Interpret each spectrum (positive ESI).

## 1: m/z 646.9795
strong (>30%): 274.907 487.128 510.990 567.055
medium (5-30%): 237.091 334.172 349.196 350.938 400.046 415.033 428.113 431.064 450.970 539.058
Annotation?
Unknown. Elutes at 696 s.

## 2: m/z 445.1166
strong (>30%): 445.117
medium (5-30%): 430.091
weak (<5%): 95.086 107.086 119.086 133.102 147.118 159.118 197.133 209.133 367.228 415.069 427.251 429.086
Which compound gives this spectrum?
Small ions: 133.102 C10H13+, 119.086 C9H11+, 107.086 C8H11+, 95.086 C7H11+. Elutes at 620 s.

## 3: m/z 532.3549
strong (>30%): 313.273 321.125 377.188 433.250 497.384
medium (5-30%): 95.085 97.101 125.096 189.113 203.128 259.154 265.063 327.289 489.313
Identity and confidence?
Small ions: 125.096 C8H13O+, 97.101 C7H13+, 95.085 C7H11+. Elutes at 718 s.

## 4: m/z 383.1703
strong (>30%): 161.096 [C11H13O+] 199.112 [C14H15O+ (loss of C5H12O7)] 203.106 [C13H15O2+ (loss of C6H12O6)] 217.122 [C14H17O2+ (loss of C5H10O6)] 231.101 [C14H15O3+ (loss of C5H12O5)] 245.117 [C15H17O3+ (loss of C4H10O5)] 259.133 [C16H19O3+ (loss of C3H8O5)] 273.112 [C16H17O4+ (loss of C3H10O4)] 287.128 [C17H19O4+ (loss of C2H8O4)] 291.123 [C16H19O5+ (loss of C3H8O3)] 305.138 323.150 [C17H23O6+ (loss of C2H4O2)] 333.133 [C18H21O6+ (loss of CH6O2)] 365.159 [C19H25O7+ (loss of H2O)]
Annotation?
Ion C19H27O8+, likely [M+H]+ of C19H26O8; structure open. Confidence 0.94. Elutes at 409 s.

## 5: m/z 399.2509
strong (>30%): 175.016 [C6H8O4P+] 199.073 [C6H16O5P+]
medium (5-30%): 83.086 [C6H11+] 98.985 [H4O4P+] 101.096 [C6H13O+] 143.011 [C2H8O5P+] 299.162 [C12H28O6P+ (loss of C6H12O)]
weak (<5%): 95.049 109.101
Which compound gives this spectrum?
[M+H]+ of C18H39O7P; best candidate, uncertain: Tri(butoxyethyl)phosphate, CCCCOCCOP(=O)(OCCOCCCC)OCCOCCCC. This scan alone may not settle the call. Confidence 0.68. Elutes at 695 s.
Possible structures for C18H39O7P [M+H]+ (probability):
- 0.68 Tri(butoxyethyl)phosphate, CCCCOCCOP(=O)(OCCOCCCC)OCCOCCCC
- 0.05 tris[2-(2-methylpropoxy)ethyl] phosphate, CC(C)COCCOP(=O)(OCCOCC(C)C)OCCOCC(C)C
- 0.03 tris[1-(2-methylpropoxy)ethyl] phosphate, CC(C)COC(C)OP(=O)(OC(C)OCC(C)C)OC(C)OCC(C)C
- 0.24 other

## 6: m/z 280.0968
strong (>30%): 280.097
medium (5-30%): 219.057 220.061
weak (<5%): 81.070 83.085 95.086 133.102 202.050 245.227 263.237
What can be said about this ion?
Reads as calcium adduct ion (CaC11H18N3O3+). Confidence 0.67. Elutes at 680 s.

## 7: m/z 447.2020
strong (>30%): 145.101 [C11H13+] 173.096 [C12H13O+] 269.118 [C17H17O3+ (loss of C7H14O5)] 311.128 [C19H19O4+ (loss of C5H12O4)] 311.165 [C20H23O3+ (loss of C4H8O5)] 325.144 [C20H21O4+ (loss of C4H10O4)] 325.182 339.161 353.176 [C22H25O4+ (loss of C2H6O4)] 371.186 [C22H27O5+ (loss of C2H4O3)] 385.202 [C23H29O5+ (loss of CH2O3)] 399.181 [C23H27O6+ (loss of CH4O2)] 417.153 431.207
Identity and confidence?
Tentative composition C24H31O8+. Confidence 0.54. Elutes at 463 s.

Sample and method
Source given for the study: environmental samples
Acquired on: Q Exactive
This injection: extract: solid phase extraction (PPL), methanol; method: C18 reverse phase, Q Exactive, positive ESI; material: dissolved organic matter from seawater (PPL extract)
Project: Lab ETNP 2017 and 2018
